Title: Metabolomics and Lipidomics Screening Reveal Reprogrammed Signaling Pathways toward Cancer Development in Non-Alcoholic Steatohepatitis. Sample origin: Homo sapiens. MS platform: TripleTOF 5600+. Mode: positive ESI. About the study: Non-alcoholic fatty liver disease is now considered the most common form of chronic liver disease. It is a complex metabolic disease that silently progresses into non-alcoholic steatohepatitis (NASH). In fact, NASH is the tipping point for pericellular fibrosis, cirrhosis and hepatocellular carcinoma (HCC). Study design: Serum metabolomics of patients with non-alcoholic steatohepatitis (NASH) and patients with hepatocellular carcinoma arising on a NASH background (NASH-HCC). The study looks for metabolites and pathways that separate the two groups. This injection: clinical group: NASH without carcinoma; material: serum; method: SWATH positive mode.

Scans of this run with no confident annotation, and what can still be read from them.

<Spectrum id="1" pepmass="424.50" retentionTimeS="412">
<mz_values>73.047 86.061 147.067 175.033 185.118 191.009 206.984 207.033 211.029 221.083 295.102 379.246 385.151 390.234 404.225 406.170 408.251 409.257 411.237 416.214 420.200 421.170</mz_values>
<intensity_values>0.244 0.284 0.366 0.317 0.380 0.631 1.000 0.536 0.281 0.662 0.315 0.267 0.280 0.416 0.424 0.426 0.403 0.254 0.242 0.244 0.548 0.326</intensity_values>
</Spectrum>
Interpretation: Likely siloxane background ion. This scan alone may not settle the call. Confidence 0.93.

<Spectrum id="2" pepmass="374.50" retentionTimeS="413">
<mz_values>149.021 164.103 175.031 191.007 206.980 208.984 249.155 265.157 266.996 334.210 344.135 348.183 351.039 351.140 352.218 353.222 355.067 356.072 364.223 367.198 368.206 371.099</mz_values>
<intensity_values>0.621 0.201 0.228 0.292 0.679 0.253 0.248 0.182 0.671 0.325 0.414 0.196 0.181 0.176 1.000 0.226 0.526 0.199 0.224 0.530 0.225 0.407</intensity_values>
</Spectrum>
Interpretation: Likely siloxane background ion. This scan alone may not settle the call. Confidence 0.93.

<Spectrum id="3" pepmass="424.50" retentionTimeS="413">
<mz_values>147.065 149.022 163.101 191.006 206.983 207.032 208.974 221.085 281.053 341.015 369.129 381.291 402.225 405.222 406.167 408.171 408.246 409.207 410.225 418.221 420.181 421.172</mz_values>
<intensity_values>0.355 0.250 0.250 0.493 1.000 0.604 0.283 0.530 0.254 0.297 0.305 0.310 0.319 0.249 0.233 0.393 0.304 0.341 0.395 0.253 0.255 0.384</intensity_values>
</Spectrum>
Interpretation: Likely siloxane background ion. This scan alone may not settle the call. Confidence 0.93.

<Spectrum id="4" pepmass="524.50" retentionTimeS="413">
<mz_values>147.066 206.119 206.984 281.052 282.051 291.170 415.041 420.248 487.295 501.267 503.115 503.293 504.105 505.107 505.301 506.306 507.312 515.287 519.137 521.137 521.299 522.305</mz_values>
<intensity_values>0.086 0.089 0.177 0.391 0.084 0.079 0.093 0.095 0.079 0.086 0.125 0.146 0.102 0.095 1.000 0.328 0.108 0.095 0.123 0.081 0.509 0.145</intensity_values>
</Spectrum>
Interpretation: Likely siloxane background ion. This scan alone may not settle the call. Confidence 0.93.

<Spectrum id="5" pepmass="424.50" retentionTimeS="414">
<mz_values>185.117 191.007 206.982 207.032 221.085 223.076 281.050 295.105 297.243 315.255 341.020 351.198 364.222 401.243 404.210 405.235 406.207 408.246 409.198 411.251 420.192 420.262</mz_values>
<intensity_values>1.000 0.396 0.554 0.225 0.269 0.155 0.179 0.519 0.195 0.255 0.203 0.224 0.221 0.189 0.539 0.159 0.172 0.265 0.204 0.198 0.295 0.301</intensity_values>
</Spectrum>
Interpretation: Likely siloxane background ion. This scan alone may not settle the call. Confidence 0.93.

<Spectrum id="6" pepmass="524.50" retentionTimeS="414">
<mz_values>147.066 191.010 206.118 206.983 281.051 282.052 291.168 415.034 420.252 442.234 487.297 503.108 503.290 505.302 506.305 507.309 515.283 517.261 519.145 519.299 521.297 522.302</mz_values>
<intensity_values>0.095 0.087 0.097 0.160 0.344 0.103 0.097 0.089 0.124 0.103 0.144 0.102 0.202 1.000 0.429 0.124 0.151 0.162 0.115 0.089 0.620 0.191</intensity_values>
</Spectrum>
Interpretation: Likely siloxane background ion. This scan alone may not settle the call. Confidence 0.93.

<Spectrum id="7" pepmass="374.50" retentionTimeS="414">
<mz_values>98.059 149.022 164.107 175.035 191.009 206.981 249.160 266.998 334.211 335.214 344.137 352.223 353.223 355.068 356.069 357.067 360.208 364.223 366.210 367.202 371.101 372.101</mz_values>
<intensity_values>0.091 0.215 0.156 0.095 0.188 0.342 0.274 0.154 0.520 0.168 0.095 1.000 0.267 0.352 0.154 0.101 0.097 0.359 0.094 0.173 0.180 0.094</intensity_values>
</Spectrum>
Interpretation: Likely siloxane background ion. This scan alone may not settle the call. Confidence 0.93.

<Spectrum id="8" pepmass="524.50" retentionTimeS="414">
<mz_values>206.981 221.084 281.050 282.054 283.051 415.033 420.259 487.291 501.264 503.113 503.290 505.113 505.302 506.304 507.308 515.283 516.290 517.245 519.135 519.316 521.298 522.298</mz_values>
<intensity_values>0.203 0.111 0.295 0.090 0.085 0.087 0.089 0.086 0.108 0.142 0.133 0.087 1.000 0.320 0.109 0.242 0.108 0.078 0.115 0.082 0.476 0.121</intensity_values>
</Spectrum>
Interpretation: Likely siloxane background ion. This scan alone may not settle the call. Confidence 0.93.

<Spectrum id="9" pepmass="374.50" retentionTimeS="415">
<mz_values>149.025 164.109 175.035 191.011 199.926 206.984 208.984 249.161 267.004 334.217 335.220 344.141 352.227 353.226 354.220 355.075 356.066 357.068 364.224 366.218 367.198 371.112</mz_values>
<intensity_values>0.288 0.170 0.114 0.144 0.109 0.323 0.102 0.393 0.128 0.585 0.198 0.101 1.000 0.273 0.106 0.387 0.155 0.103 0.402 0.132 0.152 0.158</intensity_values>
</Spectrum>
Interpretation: Likely siloxane background ion. This scan alone may not settle the call. Confidence 0.93.

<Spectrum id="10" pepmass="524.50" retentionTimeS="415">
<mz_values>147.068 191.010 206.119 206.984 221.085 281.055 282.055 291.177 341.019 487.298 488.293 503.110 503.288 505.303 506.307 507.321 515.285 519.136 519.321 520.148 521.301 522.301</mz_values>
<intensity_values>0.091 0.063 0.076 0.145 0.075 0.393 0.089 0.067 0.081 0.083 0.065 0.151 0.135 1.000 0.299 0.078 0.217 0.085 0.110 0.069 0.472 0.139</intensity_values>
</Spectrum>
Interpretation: Likely siloxane background ion. This scan alone may not settle the call. Confidence 0.93.

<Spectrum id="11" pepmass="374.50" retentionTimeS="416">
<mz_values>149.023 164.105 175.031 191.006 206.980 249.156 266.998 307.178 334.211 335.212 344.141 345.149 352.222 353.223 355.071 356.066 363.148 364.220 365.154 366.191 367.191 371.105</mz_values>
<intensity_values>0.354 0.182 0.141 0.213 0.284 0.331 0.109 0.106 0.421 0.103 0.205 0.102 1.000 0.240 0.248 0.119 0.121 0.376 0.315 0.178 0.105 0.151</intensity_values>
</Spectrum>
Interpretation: Likely siloxane background ion. This scan alone may not settle the call. Confidence 0.93.

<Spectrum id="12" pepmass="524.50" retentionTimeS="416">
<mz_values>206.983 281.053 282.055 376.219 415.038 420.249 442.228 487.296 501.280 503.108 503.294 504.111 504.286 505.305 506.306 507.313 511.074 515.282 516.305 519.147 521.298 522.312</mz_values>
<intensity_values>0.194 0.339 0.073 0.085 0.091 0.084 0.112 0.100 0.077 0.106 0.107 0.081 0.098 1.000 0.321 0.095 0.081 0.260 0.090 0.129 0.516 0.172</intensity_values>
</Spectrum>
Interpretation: Likely siloxane background ion. This scan alone may not settle the call. Confidence 0.93.

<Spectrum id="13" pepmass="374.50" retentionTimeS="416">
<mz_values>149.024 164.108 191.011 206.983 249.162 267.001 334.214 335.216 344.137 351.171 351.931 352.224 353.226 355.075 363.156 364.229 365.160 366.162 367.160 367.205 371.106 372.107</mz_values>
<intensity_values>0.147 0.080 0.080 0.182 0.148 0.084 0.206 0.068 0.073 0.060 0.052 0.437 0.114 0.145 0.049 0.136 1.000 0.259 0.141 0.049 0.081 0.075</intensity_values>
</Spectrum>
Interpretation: Likely siloxane background ion. This scan alone may not settle the call. Confidence 0.93.

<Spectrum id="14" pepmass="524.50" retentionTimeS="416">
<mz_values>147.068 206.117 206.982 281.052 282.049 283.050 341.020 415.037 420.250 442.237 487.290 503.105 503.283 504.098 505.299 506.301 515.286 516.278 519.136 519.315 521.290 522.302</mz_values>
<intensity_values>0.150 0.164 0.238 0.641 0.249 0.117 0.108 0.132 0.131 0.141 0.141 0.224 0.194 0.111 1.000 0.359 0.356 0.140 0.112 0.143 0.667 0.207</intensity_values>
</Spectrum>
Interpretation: Likely siloxane background ion. This scan alone may not settle the call. Confidence 0.93.

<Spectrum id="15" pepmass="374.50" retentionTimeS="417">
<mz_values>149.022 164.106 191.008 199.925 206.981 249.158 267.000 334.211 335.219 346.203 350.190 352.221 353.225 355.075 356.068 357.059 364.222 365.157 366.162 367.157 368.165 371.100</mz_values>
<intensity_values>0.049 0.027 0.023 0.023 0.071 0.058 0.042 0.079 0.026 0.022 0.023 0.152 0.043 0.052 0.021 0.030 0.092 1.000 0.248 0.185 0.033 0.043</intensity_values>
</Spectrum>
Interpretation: Likely siloxane background ion. This scan alone may not settle the call. Confidence 0.93.

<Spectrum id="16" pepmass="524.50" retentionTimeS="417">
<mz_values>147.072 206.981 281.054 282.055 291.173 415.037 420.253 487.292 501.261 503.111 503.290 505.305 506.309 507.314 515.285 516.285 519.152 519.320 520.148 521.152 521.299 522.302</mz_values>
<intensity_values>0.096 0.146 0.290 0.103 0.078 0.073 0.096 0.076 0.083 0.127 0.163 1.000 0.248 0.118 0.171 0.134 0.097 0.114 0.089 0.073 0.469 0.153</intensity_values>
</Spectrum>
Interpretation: Likely siloxane background ion. This scan alone may not settle the call. Confidence 0.93.

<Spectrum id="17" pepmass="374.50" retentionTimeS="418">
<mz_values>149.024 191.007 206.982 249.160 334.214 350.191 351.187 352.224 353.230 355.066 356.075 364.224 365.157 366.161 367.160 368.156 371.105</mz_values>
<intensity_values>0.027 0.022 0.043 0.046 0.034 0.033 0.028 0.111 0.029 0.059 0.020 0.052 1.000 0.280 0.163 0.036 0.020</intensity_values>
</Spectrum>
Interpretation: Likely siloxane background ion. This scan alone may not settle the call. Confidence 0.93.

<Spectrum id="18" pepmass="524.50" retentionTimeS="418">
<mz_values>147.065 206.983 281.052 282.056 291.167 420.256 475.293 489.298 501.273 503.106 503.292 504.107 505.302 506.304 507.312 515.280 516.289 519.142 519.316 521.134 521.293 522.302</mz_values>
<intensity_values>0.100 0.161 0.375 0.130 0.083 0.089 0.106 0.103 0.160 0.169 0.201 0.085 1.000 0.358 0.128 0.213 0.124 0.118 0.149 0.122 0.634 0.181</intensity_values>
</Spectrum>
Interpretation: Likely siloxane background ion. This scan alone may not settle the call. Confidence 0.93.

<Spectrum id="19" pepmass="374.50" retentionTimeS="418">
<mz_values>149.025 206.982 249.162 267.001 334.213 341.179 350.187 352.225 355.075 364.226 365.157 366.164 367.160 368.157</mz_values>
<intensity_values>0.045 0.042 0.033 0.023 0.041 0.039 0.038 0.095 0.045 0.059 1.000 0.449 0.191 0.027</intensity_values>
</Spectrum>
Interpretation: Likely siloxane background ion. This scan alone may not settle the call. Confidence 0.93.

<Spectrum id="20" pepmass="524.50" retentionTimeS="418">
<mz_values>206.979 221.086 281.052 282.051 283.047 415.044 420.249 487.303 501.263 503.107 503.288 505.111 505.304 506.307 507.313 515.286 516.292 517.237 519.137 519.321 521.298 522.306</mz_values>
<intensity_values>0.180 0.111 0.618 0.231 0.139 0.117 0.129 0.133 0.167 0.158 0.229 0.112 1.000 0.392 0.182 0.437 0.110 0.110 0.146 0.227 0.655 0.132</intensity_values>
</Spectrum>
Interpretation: Likely siloxane background ion. This scan alone may not settle the call. Confidence 0.93.

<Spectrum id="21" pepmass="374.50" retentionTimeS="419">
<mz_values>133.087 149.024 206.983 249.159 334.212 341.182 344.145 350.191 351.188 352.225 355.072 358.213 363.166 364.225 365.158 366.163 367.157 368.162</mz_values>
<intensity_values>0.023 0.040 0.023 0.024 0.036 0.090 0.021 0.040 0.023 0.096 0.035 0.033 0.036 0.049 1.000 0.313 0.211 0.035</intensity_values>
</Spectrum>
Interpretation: Likely siloxane background ion. This scan alone may not settle the call. Confidence 0.93.

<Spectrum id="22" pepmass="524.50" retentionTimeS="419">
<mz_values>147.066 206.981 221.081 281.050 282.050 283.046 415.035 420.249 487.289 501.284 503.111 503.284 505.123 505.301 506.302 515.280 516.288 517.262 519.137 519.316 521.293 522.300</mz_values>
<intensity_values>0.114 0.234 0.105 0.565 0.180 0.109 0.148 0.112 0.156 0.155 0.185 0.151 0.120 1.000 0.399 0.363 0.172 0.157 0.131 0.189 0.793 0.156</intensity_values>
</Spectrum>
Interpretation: Likely siloxane background ion. This scan alone may not settle the call. Confidence 0.93.
